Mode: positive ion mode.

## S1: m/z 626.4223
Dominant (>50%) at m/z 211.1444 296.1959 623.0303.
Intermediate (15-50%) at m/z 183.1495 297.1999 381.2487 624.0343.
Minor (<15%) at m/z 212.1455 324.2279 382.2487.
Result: Best ion formula, uncertain: C30H56N7O7+. Retention 6.6 min.
Fragment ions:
  183.1495 C10H19N2O+
  211.1444 C11H19N2O2+
  324.2279 C17H30N3O3+
Ranked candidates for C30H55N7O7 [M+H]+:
  CC(C)CC(CO)NC(=O)C(CCC(N)=O)NC(=O)C(C)(C)NC(=O)C(C)(C)NC(=O)C(CC(C)C)NC(=O)C1CCCN1 (in silico), p=10%
  not listed, p=90%

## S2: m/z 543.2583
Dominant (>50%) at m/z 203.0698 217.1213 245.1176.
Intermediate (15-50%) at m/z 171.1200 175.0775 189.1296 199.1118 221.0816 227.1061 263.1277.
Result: Best ion formula, uncertain: C30H39O9+. Retention 5.2 min.
Fragment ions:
  199.1118 C14H15O+
  203.0698 C12H11O3+
  221.0816 C12H13O4+
  227.1061 C15H15O2+
  245.1176 C15H17O3+
  263.1277 C15H19O4+
Ranked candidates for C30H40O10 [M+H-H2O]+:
  aspergilloid A, CC(C)C1CCC2=C(C(=O)OC2)C1C=C(CO)C(=O)OCC1(O)CCC(C(C)C)C2C=C(C(=O)O)COC(=O)C21, p=6%
  CC(C)C1CCC(O)(COC(=O)C2=CC3C(C(C)C)CCC4(CO4)C3C(=O)OC2)C2C(=O)OCC(C(=O)O)=CC12, p=4%
  not listed, p=90%

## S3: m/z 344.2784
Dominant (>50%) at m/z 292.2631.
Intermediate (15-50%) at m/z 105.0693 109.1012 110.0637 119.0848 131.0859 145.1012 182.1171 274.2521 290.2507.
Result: Composition C19H38NO4+; not identified further. Retention 4.9 min.

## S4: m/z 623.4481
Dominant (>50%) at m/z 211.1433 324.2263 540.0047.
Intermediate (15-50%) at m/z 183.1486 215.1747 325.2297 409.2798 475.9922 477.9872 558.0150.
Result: [M+H]+ of C32H58N6O6; a weak lead is CCC(C)C(NC(=O)C1CCCN1)C(=O)NC(CC(C)C)C(=O)NC(C)(C)C(=O)N1CCCC1C(=O)NC(CO)CC(C)C or something close to it. Retention 6.1 min.
Fragment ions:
  183.1486 C10H19N2O+
Ranked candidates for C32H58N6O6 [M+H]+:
  CCC(C)C(NC(=O)C1CCCN1)C(=O)NC(CC(C)C)C(=O)NC(C)(C)C(=O)N1CCCC1C(=O)NC(CO)CC(C)C, p=20%
  not listed, p=80%

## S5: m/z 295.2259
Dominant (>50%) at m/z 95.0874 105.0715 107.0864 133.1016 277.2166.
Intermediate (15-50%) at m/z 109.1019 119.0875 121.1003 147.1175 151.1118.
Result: Best ion formula, uncertain: C18H31O3+. Retention 6.2 min.
Fragment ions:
  107.0864 C8H11+
  109.1019 C8H13+
  133.1016 C10H13+
  147.1175 C11H15+
  151.1118 C10H15O+
  277.2166 C18H29O2+

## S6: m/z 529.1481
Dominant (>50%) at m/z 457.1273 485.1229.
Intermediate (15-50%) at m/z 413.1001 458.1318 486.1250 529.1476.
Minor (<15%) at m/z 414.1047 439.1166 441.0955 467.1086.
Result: C30H25O9+; most likely C30H24O9 as [M+H]+. No structure assigned. This scan alone may not settle the call. Retention 6.9 min.
Fragment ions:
  439.1166 C27H19O6+
  441.0955 C26H17O7+
  457.1273 C27H21O7+
  485.1229 C28H21O8+
  529.1476 precursor
Ranked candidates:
  Chrysoaphin-sl-1, CC1OC(C)C2OC3=CC(=O)c4c(O)c5c6c7c8c9c(c(O)c1c2c9c3c47)C(=O)CC8(O)OC6C(C)OC5C as [M+H]+, p=21%
  xanthoaphin, CC1OC(C)C2OC3(O)CC(=O)c4c(O)c5c6c7c8c9c(c(O)c1c2c9c3c47)C(=O)CC8(O)OC6C(C)OC5C as [M+H-H2O]+, p=10%
  not listed, p=69%

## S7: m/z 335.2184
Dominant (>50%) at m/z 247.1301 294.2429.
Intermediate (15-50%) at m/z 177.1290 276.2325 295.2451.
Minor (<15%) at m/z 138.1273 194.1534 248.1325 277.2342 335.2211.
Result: Composition C18H32NaO4+; not identified further. Some main peaks are unassigned, so the spectrum may be mixed. Retention 6.1 min.

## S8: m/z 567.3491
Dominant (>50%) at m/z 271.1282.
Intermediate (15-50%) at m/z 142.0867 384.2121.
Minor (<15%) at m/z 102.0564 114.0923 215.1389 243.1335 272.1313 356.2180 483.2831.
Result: Fragments with one fitting formula: 142.0867 C7H12NO2+, 114.0923 C6H12NO+. Retention 6.4 min.

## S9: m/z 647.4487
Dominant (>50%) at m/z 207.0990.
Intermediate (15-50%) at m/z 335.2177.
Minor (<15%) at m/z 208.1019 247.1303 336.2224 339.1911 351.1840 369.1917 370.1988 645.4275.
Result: Best ion formula, uncertain: C36H64NaO8+. This scan alone may not settle the call. Retention 6.2 min.
Fragment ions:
  207.0990 C10H16NaO3+
  247.1303 C13H20NaO3+
  369.1917 C19H29O7+

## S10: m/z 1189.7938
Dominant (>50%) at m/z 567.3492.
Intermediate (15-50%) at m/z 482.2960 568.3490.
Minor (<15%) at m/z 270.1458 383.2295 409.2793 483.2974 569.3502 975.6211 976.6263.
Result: Best ion formula, uncertain: C59H105N12O13+. Some main peaks are unassigned, so the spectrum may be mixed. Retention 6.4 min.

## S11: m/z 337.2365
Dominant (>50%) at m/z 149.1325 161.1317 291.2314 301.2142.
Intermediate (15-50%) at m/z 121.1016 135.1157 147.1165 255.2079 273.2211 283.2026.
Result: Best ion formula, uncertain: C18H34NaO4+. This spectrum alone may not be enough to confirm it. Retention 5.5 min.
Fragment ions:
  121.1016 C9H13+
  147.1165 C11H15+
  149.1325 C11H17+
  291.2314 C17H32NaO2+

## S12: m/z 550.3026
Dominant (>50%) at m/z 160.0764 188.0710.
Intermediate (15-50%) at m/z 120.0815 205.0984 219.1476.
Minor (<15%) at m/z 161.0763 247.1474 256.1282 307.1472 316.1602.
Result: C30H40N5O5+; most likely C30H39N5O5 as [M+H]+. No structure assigned. Retention 5.8 min.
Fragment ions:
  120.0815 C8H10N+
  160.0764 C10H10NO+
  188.0710 C11H10NO2+
  205.0984 C11H13N2O2+
  247.1474 C19H19+
  256.1282 C11H18N3O4+

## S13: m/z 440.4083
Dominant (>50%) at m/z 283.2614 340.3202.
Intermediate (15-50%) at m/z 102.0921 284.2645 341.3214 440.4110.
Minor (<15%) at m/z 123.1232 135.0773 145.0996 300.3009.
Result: Composition C27H54NO3+; not identified further. This scan alone may not settle the call. Retention 6.7 min.

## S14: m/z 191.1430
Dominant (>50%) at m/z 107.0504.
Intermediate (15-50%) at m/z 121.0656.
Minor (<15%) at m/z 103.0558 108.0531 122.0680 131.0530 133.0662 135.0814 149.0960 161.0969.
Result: Composition C13H19O+; not identified further. This scan alone may not settle the call. Retention 5.2 min.

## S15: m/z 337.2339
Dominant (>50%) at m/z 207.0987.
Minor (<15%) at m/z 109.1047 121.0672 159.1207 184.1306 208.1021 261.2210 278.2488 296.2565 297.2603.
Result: [M+Na]+ of C18H34O4; best candidate, uncertain: Dibutyl sebacate, CCCCOC(=O)CCCCCCCCC(=O)OCCCC. This scan alone may not settle the call. Retention 6.5 min.
Fragment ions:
  207.0987 C10H16NaO3+
  261.2210 C18H29O+
Ranked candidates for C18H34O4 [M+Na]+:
  Dibutyl sebacate, CCCCOC(=O)CCCCCCCCC(=O)OCCCC, p=52%
  not listed, p=48%

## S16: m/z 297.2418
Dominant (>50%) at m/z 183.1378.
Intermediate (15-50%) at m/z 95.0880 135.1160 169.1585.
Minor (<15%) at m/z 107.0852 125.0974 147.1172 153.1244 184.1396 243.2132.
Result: C18H33O3+; most likely C18H32O3 as [M+H]+. No structure assigned. Retention 6.5 min.
Fragment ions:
  107.0852 C8H11+
  147.1172 C11H15+
  169.1585 C11H21O+
  183.1378 C11H19O2+

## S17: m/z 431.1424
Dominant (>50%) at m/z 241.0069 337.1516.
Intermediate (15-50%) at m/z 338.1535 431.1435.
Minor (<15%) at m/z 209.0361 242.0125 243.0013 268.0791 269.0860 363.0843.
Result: [M+Na]+ of C20H28N2O3S2; a weak lead is bis(methylthio)silvatin, CSC1C(=O)N(C)C(Cc2ccc(OCC=C(C)C)cc2)(SC)C(=O)N1C or something close to it. Likely class: Carboxylic acids and derivatives. Retention 5.6 min.
Fragment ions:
  241.0069 C7H10N2NaO2S2+
  243.0013 C10H8N2NaS2+
  337.1516 C18H22N2NaO3+
  431.1435 precursor
Ranked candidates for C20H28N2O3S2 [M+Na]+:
  bis(methylthio)silvatin, CSC1C(=O)N(C)C(Cc2ccc(OCC=C(C)C)cc2)(SC)C(=O)N1C, p=68%
  CC=C(C)COc1ccc(CC2(SC)C(=O)N(C)C(SC)C(=O)N2C)cc1, p=6%
  not listed, p=26%

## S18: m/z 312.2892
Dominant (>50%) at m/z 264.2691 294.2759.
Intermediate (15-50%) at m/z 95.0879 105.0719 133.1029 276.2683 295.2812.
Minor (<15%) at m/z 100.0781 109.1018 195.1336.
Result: Composition C19H38NO2+; not identified further. Retention 5.6 min.

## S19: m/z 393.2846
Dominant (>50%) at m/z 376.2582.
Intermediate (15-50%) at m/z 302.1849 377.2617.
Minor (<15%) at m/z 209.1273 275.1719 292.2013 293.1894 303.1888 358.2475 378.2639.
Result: [M+NH4]+ of C21H33N3O3; best candidate, uncertain: CC(C)(C)C(=O)Nc1cc(NC(=O)C(C)(C)C)cc(NC(=O)C(C)(C)C)c1. Likely class: Benzene and substituted derivatives. Retention 5.2 min.
Fragment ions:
  292.2013 C16H26N3O2+
  376.2582 C21H34N3O3+
Ranked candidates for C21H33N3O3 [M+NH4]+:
  CC(C)(C)C(=O)Nc1cc(NC(=O)C(C)(C)C)cc(NC(=O)C(C)(C)C)c1, p=67%
  N-[3,5-bis(2-methylbutanoylamino)phenyl]-2-methylbutanamide, CCC(C)C(=O)Nc1cc(NC(=O)C(C)CC)cc(NC(=O)C(C)CC)c1, p=5%
  not listed, p=28%

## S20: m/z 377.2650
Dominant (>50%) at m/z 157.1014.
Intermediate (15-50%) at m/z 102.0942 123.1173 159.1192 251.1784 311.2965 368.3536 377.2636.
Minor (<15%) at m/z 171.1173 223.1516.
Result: Likely the lipid MG 18:2 (C21H38O4, [M+Na]+). Another ion of the same compound would help confirm this. Retention 6.9 min.
Fragment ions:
  123.1173 C9H15+
  157.1014 C12H13+
  171.1173 C13H15+
  377.2636 precursor

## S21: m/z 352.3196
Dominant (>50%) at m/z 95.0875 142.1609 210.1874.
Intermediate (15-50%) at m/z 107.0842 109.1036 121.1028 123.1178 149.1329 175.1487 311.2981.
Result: Best ion formula, uncertain: C22H42NO2+. Some main peaks are unassigned, so the spectrum may be mixed. Retention 7.0 min.

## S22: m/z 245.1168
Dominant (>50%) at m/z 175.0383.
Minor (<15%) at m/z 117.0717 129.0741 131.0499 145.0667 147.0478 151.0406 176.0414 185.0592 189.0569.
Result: Composition C15H17O3+; not identified further. This scan alone may not settle the call. Retention 5.5 min.
Fragment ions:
  175.0383 C10H7O3+
  185.0592 C12H9O2+

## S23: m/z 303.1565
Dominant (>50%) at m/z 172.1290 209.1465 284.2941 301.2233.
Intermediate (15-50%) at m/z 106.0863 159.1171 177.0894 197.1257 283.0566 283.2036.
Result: Best ion formula, uncertain: C16H24NaO4+. Retention 5.5 min.

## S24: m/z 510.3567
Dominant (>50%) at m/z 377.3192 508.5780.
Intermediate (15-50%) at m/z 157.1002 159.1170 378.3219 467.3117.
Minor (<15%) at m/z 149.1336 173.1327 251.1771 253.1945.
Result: Best ion formula, uncertain: C32H48NO4+. This scan alone may not settle the call. Retention 6.8 min.

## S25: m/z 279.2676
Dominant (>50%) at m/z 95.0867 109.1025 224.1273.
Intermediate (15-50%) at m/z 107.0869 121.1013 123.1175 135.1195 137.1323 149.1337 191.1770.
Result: Composition C19H35O+; not identified further. This scan alone may not settle the call. Retention 6.0 min.

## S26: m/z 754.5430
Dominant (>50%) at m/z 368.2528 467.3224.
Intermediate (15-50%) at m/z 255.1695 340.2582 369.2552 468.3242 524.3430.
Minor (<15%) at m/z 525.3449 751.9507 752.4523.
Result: [M+H]+ of C38H71N7O8; a weak lead is Hypocrin NPDG C, CCCCCCCC(=O)NC(C)(C)C(=O)NCC(=O)NC(CC(C)C)C(=O)NC(C)(C)C(=O)NCC(=O)NC(C(=O)NC(CO)CC(C)C)C(C)CC or something close to it. Likely class: Polypeptides. Retention 6.1 min.
Fragment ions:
  467.3224 C24H43N4O5+

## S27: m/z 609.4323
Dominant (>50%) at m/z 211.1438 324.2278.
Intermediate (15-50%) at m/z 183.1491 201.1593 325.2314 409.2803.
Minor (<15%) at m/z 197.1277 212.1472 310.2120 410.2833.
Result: C31H57N6O6+; most likely C31H56N6O6 as [M+H]+. No structure assigned. Retention 5.9 min.
Fragment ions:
  183.1491 C10H19N2O+
  201.1593 C10H21N2O2+
  211.1438 C11H19N2O2+
  310.2120 C16H28N3O3+
  324.2278 C17H30N3O3+
  409.2803 C21H37N4O4+
Ranked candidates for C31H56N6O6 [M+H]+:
  CCC(C)C(NC(=O)C1CCCN1)C(=O)NC(CC(C)C)C(=O)NC(C)(C)C(=O)N1CCCC1C(=O)NC(CO)C(C)C, p=13%
  not listed, p=87%

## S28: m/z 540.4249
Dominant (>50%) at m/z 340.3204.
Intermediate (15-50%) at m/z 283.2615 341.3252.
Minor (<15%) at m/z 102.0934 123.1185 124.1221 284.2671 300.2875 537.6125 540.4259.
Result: Best ion formula, uncertain: C31H58NO6+. This scan alone may not settle the call. Retention 6.8 min.
Fragment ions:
  340.3204 C21H42NO2+
  540.4259 precursor

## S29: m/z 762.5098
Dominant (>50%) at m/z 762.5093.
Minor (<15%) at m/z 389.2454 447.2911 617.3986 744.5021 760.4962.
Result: C37H69N7NaO8+; most likely C37H69N7O8 as [M+Na]+. No structure assigned. Another ion of the same compound would help confirm this. Retention 5.8 min.
Fragment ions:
  617.3986 C30H54N6NaO6+
  744.5021 C37H67N7NaO7+
  762.5093 precursor

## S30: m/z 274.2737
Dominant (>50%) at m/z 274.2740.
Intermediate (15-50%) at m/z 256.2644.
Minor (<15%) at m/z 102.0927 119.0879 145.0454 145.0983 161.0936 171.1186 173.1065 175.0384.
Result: Composition C16H36NO2+; not identified further. Retention 4.9 min.

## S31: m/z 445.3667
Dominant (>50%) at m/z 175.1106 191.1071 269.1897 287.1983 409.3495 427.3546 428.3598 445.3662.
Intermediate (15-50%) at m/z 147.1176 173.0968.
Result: Best ion formula, uncertain: C27H50NaO3+. Another ion of the same compound would help confirm this. Retention 6.6 min.

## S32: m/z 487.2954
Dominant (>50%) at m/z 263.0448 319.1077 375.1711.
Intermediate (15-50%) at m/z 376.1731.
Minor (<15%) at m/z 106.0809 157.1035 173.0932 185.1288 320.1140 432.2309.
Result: Composition C29H44O4P+; not identified further. This scan alone may not settle the call. Retention 6.9 min.

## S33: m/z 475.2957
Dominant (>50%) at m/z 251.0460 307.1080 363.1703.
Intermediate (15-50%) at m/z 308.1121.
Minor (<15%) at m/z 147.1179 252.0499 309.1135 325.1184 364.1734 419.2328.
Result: Best ion formula, uncertain: C28H44O4P+. This scan alone may not settle the call. Retention 7.1 min.

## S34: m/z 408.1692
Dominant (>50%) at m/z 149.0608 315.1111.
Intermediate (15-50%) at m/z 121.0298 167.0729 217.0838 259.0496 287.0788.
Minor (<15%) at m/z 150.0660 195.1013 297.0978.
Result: Not annotated. Retention 5.4 min.

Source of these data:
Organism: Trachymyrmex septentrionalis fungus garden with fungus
MS platform: maXis
Study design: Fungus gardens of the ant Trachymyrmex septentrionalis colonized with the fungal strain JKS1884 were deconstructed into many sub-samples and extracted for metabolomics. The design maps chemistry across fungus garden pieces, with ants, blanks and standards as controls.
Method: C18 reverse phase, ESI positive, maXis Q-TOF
Material: fungus garden
Strain: JKS1884
Extract: dichloromethane-methanol 2:1
Study: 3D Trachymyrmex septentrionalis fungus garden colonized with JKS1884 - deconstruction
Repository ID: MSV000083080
